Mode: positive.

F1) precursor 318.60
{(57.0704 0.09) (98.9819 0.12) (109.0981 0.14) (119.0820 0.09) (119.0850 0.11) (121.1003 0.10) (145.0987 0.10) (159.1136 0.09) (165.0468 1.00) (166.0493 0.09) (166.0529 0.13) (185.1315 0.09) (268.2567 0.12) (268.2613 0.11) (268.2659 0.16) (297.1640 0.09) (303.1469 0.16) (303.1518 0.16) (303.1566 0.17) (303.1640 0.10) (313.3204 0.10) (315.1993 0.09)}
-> By mass alone: 57.0704 C4H9+. No formula scored well. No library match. Observed at 12.1 min.

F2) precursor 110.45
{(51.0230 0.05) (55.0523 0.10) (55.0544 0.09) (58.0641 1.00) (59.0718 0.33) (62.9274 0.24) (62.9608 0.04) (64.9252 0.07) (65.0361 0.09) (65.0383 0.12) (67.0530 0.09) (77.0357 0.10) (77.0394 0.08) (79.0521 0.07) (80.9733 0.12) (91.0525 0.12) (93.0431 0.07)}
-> No formula scored well. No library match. Observed at 12.1 min.

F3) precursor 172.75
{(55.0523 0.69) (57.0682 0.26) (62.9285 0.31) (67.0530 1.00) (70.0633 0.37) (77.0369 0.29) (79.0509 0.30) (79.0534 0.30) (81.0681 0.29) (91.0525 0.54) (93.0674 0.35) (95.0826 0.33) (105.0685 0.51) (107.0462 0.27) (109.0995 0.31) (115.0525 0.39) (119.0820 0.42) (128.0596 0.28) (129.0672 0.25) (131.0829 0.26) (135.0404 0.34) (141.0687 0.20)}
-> No formula scored well. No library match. Observed at 12.1 min.

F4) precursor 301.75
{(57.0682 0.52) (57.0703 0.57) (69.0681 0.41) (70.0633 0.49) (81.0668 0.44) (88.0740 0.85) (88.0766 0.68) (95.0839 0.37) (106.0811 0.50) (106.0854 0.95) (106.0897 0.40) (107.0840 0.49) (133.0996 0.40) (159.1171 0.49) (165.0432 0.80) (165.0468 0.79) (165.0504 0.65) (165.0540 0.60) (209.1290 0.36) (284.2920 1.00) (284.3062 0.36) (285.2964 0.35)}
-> By mass alone: 57.0703 C4H9+. No formula scored well. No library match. Observed at 12.1 min.

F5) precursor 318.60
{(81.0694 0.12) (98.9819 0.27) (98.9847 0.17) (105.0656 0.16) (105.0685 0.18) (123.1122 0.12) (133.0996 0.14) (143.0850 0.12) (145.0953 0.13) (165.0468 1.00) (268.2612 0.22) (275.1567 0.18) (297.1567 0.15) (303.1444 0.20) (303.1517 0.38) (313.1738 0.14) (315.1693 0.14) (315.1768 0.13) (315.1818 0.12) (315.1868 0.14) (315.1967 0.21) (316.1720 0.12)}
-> By mass alone: 105.0656 C3H9N2O2+. No formula scored well. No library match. Observed at 12.1 min.

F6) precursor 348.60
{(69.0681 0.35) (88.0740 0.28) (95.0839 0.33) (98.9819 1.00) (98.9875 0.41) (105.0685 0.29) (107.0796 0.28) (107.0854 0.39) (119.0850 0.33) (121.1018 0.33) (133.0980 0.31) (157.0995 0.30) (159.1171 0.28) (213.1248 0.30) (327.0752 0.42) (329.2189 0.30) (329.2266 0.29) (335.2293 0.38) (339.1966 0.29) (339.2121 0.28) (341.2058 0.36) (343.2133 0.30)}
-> By mass alone: 107.0854 C8H11+. No formula scored well. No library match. Observed at 12.1 min.

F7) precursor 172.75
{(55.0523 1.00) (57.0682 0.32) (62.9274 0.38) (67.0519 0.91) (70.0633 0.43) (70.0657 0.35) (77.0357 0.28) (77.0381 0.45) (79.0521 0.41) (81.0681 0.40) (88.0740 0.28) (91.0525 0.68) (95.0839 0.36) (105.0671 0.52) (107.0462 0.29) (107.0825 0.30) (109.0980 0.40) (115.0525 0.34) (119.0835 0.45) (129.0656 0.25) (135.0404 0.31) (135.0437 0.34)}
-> No formula scored well. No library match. Observed at 12.1 min.

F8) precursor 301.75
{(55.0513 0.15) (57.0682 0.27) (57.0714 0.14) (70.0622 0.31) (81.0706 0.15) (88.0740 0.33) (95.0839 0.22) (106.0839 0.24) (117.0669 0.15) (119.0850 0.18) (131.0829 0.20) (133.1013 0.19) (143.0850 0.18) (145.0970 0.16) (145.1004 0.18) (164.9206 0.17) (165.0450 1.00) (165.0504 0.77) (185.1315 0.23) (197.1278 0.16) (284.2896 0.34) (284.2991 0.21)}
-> No formula scored well. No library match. Observed at 12.1 min.

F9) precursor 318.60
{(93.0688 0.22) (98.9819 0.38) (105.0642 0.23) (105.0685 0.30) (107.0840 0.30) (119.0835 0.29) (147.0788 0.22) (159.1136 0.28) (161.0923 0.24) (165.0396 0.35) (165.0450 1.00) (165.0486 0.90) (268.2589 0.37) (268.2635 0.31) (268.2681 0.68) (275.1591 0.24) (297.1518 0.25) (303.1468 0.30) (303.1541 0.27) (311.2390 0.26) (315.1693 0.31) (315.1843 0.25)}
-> No formula scored well. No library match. Observed at 12.1 min.

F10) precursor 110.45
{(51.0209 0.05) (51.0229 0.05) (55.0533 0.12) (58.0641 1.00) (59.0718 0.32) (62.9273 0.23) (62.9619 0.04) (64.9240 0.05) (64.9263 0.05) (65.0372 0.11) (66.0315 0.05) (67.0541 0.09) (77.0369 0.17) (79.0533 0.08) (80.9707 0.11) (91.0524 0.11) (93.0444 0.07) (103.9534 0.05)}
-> No formula scored well. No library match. Observed at 12.1 min.

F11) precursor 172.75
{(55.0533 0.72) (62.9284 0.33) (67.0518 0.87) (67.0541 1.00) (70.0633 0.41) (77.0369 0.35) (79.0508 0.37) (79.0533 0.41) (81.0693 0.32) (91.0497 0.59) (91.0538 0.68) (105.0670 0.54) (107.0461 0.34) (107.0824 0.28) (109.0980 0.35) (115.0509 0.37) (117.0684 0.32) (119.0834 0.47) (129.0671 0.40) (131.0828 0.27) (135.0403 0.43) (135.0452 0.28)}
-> No formula scored well. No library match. Observed at 12.1 min.

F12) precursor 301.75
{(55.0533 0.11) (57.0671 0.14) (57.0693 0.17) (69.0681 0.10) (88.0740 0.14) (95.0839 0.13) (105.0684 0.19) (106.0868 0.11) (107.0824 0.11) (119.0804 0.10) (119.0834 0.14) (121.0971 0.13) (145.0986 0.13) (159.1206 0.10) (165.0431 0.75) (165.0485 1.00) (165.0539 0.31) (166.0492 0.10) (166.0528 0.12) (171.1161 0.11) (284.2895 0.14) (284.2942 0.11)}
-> No formula scored well. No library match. Observed at 12.1 min.

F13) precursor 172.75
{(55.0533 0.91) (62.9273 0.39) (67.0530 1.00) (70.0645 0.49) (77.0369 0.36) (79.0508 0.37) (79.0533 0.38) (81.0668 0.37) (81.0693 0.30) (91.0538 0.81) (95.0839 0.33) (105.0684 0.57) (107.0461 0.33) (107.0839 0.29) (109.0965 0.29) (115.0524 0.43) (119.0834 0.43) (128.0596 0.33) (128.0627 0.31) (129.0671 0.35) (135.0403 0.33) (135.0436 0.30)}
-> No formula scored well. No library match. Observed at 12.1 min.

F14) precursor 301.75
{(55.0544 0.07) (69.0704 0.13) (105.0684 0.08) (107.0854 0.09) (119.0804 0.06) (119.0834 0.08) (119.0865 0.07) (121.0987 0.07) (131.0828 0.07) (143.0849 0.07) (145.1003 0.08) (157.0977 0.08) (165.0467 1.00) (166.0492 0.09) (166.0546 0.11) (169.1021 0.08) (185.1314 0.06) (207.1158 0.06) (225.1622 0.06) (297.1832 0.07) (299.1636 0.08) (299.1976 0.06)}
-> By mass alone: 69.0704 C5H9+, 55.0544 C4H7+. No formula scored well. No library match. Observed at 12.1 min.

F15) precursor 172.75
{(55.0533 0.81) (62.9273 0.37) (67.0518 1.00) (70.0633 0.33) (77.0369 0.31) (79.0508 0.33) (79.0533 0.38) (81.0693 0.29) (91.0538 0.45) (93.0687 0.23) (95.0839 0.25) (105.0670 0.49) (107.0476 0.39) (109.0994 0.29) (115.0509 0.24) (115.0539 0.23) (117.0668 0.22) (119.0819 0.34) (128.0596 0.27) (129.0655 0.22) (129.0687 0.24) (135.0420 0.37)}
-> No formula scored well. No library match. Observed at 12.1 min.

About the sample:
Study organism: Water
Sample metadata: method: pre-defined method, reversed-phase LC-HRMS; material: river water passive sampler extract
Keywords: Network
